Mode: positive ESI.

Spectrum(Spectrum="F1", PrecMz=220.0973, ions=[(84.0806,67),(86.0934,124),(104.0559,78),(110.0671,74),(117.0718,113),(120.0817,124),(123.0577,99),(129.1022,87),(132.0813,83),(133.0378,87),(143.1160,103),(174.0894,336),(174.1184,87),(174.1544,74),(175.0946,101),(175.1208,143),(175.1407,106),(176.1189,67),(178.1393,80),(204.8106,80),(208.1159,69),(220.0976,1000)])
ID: Tentative composition C12H14NO3+. It comes off at 2.9 min.

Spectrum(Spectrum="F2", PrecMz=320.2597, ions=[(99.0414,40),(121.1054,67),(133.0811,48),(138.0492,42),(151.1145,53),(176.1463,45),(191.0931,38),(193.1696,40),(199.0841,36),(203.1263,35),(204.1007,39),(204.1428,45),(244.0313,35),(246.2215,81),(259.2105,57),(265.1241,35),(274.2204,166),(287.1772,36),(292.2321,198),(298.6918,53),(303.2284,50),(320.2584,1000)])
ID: Tentative composition C20H34NO2+. It comes off at 5.8 min.

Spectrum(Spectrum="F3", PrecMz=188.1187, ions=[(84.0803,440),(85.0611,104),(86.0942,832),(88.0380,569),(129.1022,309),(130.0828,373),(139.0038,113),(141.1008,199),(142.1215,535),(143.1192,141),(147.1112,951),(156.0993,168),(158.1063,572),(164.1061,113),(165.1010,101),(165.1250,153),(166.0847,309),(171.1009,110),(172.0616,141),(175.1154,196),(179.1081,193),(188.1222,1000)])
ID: Small ions: 84.0803 C5H10N+. Possible markers: 84.0803 (lysine or pipecolate immonium). No confident formula. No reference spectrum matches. It comes off at 0.7 min.

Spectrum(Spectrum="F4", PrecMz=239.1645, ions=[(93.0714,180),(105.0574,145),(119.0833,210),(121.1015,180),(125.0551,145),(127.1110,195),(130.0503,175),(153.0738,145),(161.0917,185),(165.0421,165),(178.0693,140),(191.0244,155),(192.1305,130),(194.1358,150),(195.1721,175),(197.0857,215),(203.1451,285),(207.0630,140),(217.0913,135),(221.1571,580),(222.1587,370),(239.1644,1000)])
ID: Tentative composition C14H23O3+. Some main peaks are unassigned, so the spectrum may be mixed. It comes off at 4.0 min.

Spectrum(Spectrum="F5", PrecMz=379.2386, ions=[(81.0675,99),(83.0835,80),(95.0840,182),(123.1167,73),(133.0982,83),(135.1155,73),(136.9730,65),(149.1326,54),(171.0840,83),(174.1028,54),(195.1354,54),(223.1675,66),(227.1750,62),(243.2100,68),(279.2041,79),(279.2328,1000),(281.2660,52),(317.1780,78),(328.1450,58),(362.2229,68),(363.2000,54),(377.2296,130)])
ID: Small ions: 149.1326 C11H17+, 123.1167 C9H15+. No confident formula. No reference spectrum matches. It comes off at 5.8 min.

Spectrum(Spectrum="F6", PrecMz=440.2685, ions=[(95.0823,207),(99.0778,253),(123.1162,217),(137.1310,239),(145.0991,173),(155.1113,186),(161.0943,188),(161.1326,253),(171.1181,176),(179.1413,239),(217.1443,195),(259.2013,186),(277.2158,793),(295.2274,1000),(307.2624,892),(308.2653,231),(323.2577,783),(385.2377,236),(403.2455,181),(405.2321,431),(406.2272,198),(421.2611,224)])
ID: Small ions: 161.1326 C12H17+, 123.1162 C9H15+. No confident formula. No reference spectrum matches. It comes off at 5.3 min.

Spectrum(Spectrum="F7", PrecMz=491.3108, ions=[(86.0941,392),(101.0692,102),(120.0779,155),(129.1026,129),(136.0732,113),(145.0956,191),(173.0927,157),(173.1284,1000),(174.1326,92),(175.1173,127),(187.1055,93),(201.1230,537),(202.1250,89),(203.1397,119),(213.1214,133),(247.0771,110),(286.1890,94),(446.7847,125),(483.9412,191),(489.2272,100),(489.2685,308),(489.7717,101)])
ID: Small ions: 173.1284 C8H17N2O2+, 129.1026 C6H13N2O+. No confident formula. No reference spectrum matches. It comes off at 4.0 min.

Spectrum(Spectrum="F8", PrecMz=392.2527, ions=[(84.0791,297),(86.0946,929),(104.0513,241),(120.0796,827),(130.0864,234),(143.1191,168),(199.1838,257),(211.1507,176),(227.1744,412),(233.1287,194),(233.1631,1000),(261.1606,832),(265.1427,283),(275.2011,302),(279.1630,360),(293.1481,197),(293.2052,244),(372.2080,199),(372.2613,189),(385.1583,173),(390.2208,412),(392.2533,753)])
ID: Small ions: 130.0864 C6H12NO2+. No confident formula. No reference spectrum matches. It comes off at 3.8 min.

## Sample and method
Source: Mus musculus
Mass spectrometer: maXis
Preparation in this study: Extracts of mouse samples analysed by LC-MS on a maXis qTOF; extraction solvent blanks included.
Genotype: Iga knockout
Model: MUP-uPA
Study: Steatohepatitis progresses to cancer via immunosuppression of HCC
Tags: HCC, NAFLD, NASH
MassIVE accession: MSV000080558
